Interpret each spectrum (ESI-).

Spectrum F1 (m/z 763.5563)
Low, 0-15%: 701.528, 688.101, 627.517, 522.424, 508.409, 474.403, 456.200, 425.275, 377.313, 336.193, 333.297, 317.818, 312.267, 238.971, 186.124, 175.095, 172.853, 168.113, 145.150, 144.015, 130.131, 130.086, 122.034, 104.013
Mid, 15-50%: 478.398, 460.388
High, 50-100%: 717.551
Ion formula probably C42H75N4O8-. Estimated probability 0.55. It comes off at 4.5 min. CE 35.
Peaks: 130.086 C6H12NO2- | 168.113 C8H14N3O- | 425.275 C21H37N4O5- | 460.388 C28H50N3O2- | 478.398 C28H52N3O3- | 717.551 C41H73N4O6- loss of CH2O2

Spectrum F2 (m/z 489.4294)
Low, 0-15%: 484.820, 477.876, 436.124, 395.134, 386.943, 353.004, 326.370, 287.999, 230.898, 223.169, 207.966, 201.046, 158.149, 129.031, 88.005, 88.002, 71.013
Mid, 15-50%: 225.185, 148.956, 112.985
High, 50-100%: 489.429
Ion formula probably C32H57O3-. This scan alone may not settle the call. It comes off at 4.5 min. CE 35.

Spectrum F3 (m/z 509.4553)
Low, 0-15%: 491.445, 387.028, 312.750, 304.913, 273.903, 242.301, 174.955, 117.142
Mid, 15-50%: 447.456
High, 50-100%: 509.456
Likely formula C32H62O4 ([M-H]-, ion C32H61O4-). The spectrum may be mixed. It comes off at 4.5 min. CE 35.

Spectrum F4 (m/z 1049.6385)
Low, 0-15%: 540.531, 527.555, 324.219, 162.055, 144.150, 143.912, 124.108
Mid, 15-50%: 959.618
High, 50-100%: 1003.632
Neutral losses: CH2O2 to 1003.632. It comes off at 4.6 min. CE 35.

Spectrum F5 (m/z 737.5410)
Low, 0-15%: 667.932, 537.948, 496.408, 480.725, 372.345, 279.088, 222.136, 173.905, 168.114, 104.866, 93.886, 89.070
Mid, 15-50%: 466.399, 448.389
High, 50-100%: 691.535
Ion formula probably C40H73N4O8-. Estimated probability 0.80. It comes off at 4.6 min. CE 35.
Peaks: 168.114 C8H14N3O- | 372.345 C22H46NO3- | 448.389 C27H50N3O2- | 466.399 C27H52N3O3- | 496.408 C28H54N3O4- | 691.535 C39H71N4O6- loss of CH2O2

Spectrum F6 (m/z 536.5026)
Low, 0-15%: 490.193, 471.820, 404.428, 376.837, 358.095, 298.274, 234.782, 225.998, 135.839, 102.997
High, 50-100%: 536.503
Likely formula C34H67NO3 ([M-H]-, ion C34H66NO3-). It comes off at 4.6 min. CE 35.

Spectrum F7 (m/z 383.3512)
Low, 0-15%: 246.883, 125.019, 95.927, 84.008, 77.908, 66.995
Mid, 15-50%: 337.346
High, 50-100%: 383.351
The ion is C24H47O3-. Likely class: Fatty Acyls. This scan alone may not settle the call. Estimated probability 0.98. It comes off at 4.6 min. CE 35.
Peaks: 337.346 C23H45O- loss of CH2O2 | 383.351 C24H47O3- (precursor)

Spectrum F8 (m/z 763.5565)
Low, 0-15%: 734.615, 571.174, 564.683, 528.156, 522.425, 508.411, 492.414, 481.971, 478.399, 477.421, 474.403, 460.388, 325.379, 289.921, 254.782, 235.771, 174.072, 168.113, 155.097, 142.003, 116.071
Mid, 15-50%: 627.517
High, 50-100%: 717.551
Ion formula probably C40H80N2O9P-. This scan alone may not settle the call. Estimated probability 0.76. It comes off at 4.6 min. CE 35.
Peaks: 460.388 C26H55NO3P- | 478.399 C26H57NO4P- | 492.414 C27H59NO4P- | 508.411 C27H59NO5P- | 522.425 C28H61NO5P- | 717.551 C39H78N2O7P- loss of CH2O2

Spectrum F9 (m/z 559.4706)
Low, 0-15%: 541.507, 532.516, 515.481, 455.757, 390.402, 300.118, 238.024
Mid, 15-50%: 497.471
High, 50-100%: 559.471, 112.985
Likely formula C36H64O4 ([M-H]-, ion C36H63O4-). The spectrum may be mixed. It comes off at 4.6 min. CE 35.

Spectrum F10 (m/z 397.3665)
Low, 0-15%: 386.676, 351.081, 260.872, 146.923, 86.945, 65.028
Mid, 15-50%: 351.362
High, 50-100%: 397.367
Ion formula probably C25H49O3-. Likely class: Fatty Acyls. Estimated probability 0.88. It comes off at 4.6 min. CE 35.
Peaks: 351.362 C24H47O- loss of CH2O2 | 397.367 C25H49O3- (precursor)

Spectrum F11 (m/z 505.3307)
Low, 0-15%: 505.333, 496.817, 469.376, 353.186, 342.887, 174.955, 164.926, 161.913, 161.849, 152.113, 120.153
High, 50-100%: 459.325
The ion is C33H45O4-. This scan alone may not settle the call. Estimated probability 0.94. It comes off at 4.6 min. CE 35.
Peaks: 459.325 C32H43O2- loss of CH2O2 | 505.333 C33H45O4- (precursor)

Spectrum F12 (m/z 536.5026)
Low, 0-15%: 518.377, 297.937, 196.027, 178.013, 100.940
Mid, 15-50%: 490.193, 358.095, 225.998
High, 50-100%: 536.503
Ion formula probably C34H66NO3-. This scan alone may not settle the call. It comes off at 4.6 min. CE 35.

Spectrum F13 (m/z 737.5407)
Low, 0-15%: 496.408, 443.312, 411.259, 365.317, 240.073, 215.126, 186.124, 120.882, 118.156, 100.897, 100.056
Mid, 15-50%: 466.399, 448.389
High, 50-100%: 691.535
Ion formula probably C40H73N4O8-. Estimated probability 0.80. It comes off at 4.6 min. CE 35.
Peaks: 186.124 C8H16N3O2- | 240.073 C7H14NO8- | 411.259 C20H35N4O5- | 448.389 C27H50N3O2- | 466.399 C27H52N3O3- | 496.408 C28H54N3O4- | 691.535 C39H71N4O6- loss of CH2O2

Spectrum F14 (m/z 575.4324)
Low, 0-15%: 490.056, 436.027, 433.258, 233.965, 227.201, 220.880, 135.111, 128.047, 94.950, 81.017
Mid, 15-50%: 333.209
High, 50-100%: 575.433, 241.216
Ion formula probably C35H59O6-. This scan alone may not settle the call. Estimated probability 0.88. It comes off at 4.6 min. CE 35.
Peaks: 241.216 C15H29O2- | 575.433 C35H59O6- (precursor)

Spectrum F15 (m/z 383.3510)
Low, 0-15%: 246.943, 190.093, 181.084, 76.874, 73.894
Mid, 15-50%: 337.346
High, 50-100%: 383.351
Ion formula probably C24H47O3-. Estimated probability 0.75. It comes off at 4.6 min. CE 35.
Peaks: 337.346 C23H45O- loss of CH2O2 | 383.351 C24H47O3- (precursor)

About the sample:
Organism or sample type: Homo sapiens
Acquired on: Obitrap ID-X Tribrid
Material: tibial bone
Time: 219 days post-mortem
Clinical group: deceased body donor
Decomposition stage: Skeletonised
Method: HILIC, negative ESI, metabolomics
Study: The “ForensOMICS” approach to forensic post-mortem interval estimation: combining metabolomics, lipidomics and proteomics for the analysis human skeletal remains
